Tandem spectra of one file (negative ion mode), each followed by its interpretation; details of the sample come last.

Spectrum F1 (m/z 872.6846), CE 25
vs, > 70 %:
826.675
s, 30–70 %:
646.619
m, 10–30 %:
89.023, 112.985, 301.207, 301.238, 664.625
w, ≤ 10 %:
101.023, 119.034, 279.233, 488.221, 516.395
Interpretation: The ion is C49H94NO11-. A better scan would help confirm this. Confidence 0.96. RT = 786 s.
Peak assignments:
  119.034 C4H7O4-
  279.233 C18H31O2-
  301.238 C17H33O4-
  664.625 C42H82NO4-
  826.675 C48H92NO9- loss of CH2O2

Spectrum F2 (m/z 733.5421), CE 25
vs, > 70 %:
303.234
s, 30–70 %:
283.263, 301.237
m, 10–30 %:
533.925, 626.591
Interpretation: Best ion formula, uncertain: C47H73O6-. Confidence 0.68. RT = 714 s.
Peak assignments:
  301.237 C17H33O4-
  303.234 C20H31O2-

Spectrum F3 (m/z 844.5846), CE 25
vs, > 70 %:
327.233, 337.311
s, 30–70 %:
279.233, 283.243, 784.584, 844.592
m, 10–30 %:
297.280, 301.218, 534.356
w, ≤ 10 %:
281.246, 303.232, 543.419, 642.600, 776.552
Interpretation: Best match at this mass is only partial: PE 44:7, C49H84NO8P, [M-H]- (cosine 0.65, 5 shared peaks). No confident formula. RT = 654 s

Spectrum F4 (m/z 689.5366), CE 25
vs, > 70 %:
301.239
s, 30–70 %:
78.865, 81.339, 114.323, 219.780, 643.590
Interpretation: Best ion formula, uncertain: C42H73O7-. Some main peaks are unassigned, so the spectrum may be mixed. RT = 725 s

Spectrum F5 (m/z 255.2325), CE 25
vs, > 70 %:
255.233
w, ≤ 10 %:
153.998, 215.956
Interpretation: Best ion formula, uncertain: C16H31O2-. A better scan would help confirm this. RT = 642 s

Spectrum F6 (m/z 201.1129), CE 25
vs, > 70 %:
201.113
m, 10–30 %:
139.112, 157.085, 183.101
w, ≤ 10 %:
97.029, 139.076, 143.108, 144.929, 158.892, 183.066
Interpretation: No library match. No confident formula. Mass differences fit H2O to 183.101. RT = 714 s

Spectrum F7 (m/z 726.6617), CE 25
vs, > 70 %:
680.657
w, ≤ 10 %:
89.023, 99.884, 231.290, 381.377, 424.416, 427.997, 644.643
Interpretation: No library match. Ranked ion formulas (unconfirmed): C44H88NO6- 0.93. Assuming C44H88NO6-: main product ions: 680.657 C43H86NO4-, 424.416 C27H54NO2-. Mass differences fit CH2O2 to 680.657. RT = 854 s

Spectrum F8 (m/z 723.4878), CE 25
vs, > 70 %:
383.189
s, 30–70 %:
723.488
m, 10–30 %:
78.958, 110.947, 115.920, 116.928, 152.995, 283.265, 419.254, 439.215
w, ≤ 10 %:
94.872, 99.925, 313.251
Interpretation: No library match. Ranked ion formulas (unconfirmed): C43H68N2O5P- 0.16. RT = 843 s

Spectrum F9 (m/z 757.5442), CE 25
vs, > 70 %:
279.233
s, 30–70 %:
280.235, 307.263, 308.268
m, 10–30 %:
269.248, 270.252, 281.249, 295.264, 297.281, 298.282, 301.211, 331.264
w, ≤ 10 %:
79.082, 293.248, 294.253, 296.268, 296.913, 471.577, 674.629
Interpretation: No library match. No confident formula. RT = 647 s

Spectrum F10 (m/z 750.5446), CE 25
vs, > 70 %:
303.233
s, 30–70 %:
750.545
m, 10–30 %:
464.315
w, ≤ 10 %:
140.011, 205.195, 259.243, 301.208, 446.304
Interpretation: A weak lead: PE O-38:5, C43H78NO7P, [M-H]-. Confidence 0.50. RT = 643 s.
Peak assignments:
  259.243 C19H31-
  303.233 C20H31O2-
  446.304 C23H45NO5P-
  464.315 C23H47NO6P-
  750.545 C43H77NO7P- (precursor)

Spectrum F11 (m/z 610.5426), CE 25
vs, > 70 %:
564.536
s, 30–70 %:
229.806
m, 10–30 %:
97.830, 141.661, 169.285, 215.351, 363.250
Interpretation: The ion is C37H72NO5-. Some main peaks are unassigned, so the spectrum may be mixed. RT = 653 s

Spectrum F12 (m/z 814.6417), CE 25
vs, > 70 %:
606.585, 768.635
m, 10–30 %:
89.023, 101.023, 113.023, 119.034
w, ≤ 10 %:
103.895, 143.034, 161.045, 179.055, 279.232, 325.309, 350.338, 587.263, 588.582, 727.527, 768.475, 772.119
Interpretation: The ion is C46H88NO10-. RT = 706 s

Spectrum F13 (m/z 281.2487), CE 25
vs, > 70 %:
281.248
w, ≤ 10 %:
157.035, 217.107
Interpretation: Best ion formula, uncertain: C18H33O2-. Possibly formed in the source. RT = 863 s

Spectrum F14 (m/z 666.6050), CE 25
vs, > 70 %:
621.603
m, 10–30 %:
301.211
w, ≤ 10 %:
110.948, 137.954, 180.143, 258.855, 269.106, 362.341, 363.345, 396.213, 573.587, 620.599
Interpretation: Best ion formula, uncertain: C41H80NO5-. RT = 758 s

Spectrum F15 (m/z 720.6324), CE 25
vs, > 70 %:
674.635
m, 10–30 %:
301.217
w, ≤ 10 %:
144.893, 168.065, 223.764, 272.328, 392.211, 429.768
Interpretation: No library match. Ranked ion formulas (unconfirmed): C48H82NO3- 0.27. RT = 861 s

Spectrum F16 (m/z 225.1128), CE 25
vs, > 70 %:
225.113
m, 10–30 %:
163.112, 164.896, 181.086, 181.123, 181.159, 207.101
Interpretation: Best ion formula, uncertain: C12H17O4-. This spectrum alone may not be enough to confirm it. The spectrum may be mixed. RT = 846 s

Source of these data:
Source: Mus musculus
Acquired on: Thermo Q Exactive Plus Orbitrap
Method: negative mode, reversed phase C18
Genotype: wild type
Treatment: 24 h fasting, no NAC
Material: liver
Sample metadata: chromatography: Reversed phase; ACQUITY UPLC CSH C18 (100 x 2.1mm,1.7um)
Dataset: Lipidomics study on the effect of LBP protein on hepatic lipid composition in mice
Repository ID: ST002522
